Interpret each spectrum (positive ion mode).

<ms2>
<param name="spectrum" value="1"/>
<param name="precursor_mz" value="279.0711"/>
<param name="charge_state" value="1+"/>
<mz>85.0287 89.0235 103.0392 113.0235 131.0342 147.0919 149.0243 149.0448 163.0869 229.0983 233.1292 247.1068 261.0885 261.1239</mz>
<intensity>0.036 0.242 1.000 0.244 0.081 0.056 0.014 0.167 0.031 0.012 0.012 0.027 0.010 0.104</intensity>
<ann>"" "C3H5O3+" "C4H7O3+" "C5H5O3+" "C5H7O4+" "" "" "C5H9O5+" "" "" "" "" "" ""</ann>
</ms2>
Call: Ion formula probably C10H15O9+. Elutes at 2.7 min.

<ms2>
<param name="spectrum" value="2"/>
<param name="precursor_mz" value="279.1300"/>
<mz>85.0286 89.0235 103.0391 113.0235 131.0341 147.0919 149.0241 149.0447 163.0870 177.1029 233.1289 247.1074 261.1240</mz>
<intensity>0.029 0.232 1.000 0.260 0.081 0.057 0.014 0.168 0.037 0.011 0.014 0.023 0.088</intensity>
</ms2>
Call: Formula candidates: C9H19N4O6+ (score 0.76, explains 79%). The first would be C9H18N4O6 as [M+H]+. If C9H19N4O6+: fragments: 149.0447 C5H9O5+, 131.0341 C5H7O4+, 113.0235 C5H5O3+, 103.0391 C4H7O3+, 89.0235 C3H5O3+. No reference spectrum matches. Elutes at 2.7 min.

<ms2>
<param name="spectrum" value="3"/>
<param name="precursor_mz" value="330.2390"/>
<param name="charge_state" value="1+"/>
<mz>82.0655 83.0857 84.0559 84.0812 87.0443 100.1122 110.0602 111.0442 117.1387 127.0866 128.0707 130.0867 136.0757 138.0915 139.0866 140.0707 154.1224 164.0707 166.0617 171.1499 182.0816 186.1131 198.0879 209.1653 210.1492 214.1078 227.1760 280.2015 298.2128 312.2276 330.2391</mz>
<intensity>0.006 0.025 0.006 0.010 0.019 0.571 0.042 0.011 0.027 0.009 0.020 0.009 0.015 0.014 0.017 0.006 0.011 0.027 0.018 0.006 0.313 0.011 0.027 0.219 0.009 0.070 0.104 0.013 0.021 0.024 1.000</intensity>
<ann>"" "C6H11+" "" "" "" "C6H14N+" "C6H8NO+" "" "C6H17N2+" "" "" "" "" "" "" "" "" "C9H10NO2+" "" "" "" "" "" "C12H21N2O+" "" "C10H16NO4+" "C12H23N2O2+" "" "" "C16H30N3O3+" "precursor"</ann>
</ms2>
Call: C16H32N3O4+; most likely C16H31N3O4 as [M+H]+. No structure assigned. Likely class: Carboxylic acids and derivatives. Elutes at 2.7 min.

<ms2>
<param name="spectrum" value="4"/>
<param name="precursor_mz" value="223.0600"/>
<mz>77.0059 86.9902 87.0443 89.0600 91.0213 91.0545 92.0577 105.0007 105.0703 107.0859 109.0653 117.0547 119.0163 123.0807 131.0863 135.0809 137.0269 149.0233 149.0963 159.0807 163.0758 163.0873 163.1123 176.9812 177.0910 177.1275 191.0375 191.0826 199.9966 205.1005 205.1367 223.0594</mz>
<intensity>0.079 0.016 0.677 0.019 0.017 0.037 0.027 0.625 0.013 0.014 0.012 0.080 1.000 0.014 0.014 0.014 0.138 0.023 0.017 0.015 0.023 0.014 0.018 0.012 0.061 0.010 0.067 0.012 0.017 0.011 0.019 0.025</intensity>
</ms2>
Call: By mass alone: 117.0547 C5H9O3+, 87.0443 C4H7O2+. No formula scored well. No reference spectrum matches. Elutes at 2.7 min.

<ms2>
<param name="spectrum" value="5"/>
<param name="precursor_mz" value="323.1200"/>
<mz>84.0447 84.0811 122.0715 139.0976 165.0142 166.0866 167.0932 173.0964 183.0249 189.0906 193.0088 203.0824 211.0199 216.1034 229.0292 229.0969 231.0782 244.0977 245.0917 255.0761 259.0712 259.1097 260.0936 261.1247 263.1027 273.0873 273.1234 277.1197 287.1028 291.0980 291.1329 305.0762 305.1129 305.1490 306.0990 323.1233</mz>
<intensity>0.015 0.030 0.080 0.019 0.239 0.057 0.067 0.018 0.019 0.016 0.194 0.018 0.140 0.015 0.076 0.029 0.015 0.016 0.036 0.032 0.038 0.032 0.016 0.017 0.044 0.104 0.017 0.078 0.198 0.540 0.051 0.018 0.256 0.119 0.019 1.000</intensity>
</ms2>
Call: By mass alone: 122.0715 C6H8N3+, 84.0811 C5H10N+. No formula scored well. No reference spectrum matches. Elutes at 2.7 min.

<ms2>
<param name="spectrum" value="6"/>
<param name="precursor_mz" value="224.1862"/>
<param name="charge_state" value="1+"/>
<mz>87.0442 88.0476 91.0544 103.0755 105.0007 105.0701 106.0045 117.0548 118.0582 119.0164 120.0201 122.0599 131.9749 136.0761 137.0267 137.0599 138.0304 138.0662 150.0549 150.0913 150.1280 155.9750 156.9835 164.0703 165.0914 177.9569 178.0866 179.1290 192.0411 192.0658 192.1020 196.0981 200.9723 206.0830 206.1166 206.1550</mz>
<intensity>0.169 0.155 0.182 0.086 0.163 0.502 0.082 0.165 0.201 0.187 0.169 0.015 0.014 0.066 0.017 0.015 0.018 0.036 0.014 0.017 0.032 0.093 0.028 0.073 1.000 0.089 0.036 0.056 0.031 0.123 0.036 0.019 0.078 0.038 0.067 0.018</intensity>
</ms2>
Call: Ion formula probably C10H26NO4+. This spectrum alone may not be enough to confirm it. Elutes at 2.7 min.

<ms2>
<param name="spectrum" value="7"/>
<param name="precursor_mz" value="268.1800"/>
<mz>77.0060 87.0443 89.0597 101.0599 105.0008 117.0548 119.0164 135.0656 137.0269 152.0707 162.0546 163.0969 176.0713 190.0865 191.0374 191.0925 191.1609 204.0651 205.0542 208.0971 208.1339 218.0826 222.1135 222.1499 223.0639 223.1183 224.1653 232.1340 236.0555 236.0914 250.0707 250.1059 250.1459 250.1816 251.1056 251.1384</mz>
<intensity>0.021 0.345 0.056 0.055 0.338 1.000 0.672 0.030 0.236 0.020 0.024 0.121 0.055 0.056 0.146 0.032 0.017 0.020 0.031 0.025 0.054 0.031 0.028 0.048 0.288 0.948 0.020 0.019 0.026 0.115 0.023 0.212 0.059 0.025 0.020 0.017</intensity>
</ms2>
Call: By mass alone: 89.0597 C4H9O2+. No formula scored well. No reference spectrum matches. Elutes at 2.7 min.

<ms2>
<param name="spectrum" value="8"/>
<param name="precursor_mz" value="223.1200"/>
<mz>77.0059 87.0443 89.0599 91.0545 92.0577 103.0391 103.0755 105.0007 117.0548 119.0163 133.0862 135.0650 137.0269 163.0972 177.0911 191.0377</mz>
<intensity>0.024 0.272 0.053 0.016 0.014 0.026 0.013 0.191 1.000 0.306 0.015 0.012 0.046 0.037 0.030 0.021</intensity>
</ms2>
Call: By mass alone: 89.0599 C4H9O2+, 87.0443 C4H7O2+. No formula scored well. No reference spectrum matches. Elutes at 2.7 min.

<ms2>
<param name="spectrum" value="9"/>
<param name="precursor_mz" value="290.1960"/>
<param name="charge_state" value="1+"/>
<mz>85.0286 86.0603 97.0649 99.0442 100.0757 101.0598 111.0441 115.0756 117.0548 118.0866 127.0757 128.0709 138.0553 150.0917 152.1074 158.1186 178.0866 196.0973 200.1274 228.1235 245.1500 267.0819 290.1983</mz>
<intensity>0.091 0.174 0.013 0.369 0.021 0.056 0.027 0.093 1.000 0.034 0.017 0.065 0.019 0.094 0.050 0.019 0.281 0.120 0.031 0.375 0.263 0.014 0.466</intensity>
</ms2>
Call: By mass alone: 128.0709 C6H10NO2+, 117.0548 C5H9O3+, 115.0756 C6H11O2+, 101.0598 C5H9O2+, 99.0442 C5H7O2+, 86.0603 C4H8NO+, 85.0286 C4H5O2+. Formula candidates: C14H28NO5+ (score 0.36, explains 75%). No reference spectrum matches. Elutes at 2.8 min.

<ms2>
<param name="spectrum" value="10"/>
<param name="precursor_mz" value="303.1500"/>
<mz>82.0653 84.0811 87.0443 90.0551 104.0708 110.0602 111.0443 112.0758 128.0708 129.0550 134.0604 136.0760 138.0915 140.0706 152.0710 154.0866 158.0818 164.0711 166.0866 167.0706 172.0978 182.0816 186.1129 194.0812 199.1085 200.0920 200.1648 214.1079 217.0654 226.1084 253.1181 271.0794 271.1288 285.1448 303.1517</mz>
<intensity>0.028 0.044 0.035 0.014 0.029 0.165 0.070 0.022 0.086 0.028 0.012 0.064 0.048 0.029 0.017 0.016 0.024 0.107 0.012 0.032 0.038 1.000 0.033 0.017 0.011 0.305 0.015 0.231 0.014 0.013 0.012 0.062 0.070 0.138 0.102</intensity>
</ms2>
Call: By mass alone: 136.0760 C8H10NO+, 128.0708 C6H10NO2+, 110.0602 C6H8NO+. No formula scored well. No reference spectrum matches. Elutes at 2.8 min.

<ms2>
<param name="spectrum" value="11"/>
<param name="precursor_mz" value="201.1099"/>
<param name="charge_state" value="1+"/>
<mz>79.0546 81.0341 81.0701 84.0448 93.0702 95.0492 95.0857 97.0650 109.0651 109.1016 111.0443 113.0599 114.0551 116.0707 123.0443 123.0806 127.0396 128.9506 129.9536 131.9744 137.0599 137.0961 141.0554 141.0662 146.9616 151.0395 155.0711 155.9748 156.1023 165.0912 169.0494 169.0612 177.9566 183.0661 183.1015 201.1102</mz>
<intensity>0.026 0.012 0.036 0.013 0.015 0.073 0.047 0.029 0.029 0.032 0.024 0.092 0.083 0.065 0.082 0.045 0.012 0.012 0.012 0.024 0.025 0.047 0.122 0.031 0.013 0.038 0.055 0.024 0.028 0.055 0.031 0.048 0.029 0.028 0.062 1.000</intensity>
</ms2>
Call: Ion formula C8H18NaO4+; adduct and structure open. Another ion of the same compound would help confirm this. Elutes at 2.8 min.

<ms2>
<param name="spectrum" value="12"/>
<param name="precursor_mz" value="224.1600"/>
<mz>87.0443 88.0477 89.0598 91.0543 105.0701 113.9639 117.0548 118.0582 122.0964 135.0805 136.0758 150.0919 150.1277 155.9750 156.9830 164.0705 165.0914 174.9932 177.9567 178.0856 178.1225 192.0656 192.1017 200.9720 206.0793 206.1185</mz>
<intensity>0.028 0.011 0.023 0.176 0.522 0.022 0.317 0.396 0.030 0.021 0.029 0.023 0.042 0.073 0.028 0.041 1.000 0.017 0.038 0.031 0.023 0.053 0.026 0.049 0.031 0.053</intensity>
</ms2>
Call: No formula scored well. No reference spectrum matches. Elutes at 2.8 min.

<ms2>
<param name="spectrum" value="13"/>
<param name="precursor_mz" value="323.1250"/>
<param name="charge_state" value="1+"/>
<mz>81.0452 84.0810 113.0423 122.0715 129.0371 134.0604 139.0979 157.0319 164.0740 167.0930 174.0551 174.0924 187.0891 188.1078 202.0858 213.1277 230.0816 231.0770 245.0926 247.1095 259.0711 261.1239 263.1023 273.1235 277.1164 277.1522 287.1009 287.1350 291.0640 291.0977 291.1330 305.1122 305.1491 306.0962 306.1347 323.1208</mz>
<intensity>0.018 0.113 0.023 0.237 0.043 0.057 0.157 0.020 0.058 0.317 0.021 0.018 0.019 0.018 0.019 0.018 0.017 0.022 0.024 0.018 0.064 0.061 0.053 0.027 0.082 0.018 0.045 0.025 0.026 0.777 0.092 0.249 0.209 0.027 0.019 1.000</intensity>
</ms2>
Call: By mass alone: 167.0930 C7H11N4O+, 139.0979 C6H11N4+, 122.0715 C6H8N3+, 84.0810 C5H10N+. No formula scored well. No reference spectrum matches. Elutes at 2.8 min.

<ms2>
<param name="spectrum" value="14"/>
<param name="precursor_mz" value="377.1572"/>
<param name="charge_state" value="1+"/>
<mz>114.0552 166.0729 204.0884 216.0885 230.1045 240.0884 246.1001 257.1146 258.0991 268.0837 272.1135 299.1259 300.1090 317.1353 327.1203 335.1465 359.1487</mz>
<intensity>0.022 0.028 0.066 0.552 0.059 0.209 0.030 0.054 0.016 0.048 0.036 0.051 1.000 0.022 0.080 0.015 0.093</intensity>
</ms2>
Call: No formula scored well. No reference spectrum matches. Elutes at 2.9 min.

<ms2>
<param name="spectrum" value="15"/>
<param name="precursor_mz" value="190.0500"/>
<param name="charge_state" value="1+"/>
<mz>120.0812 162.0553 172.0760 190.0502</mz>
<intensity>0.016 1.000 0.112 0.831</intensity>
<ann>"" "C9H8NO2+" "" "precursor"</ann>
</ms2>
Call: Tentatively Kynurenic acid, O=C(O)c1cc(=O)c2ccccc2[nH]1 (C10H7NO3, [M+H]+). Elutes at 2.9 min.
Possible structures for C10H7NO3 [M+H]+ (probability): Kynurenic acid, O=C(O)c1cc(=O)c2ccccc2[nH]1, p=60% | 8-hydroxy-2-quinolinecarboxylic acid, O=C(O)c1ccc2cccc(O)c2n1, p=5% | something else, p=35%

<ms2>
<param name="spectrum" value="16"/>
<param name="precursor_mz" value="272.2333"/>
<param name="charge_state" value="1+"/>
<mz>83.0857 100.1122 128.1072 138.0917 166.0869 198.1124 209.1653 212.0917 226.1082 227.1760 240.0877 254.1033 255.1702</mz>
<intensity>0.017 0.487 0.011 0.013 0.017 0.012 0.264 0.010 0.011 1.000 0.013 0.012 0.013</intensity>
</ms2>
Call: Mass differences fit C2H7N to 227.1760. Formula candidates: C14H30N3O2+ (score 0.77, explains 77%). The first would be C14H29N3O2 as [M+H]+. If C14H30N3O2+: assigned ions: 227.1760 C12H23N2O2+, 209.1653 C12H21N2O+, 100.1122 C6H14N+. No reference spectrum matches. Elutes at 2.9 min.

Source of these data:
Source: Pseudo-nitzschia delicatissima
Instrument: Q-Exactive
Study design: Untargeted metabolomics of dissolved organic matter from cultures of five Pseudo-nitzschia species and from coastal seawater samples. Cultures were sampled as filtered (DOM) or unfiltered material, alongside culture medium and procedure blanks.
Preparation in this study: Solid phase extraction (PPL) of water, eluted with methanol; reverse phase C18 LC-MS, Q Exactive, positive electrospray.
Material: culture dissolved organic matter
Extract: filtered (DOM)
Study: Pseudonitzschia Metabolomes
MassIVE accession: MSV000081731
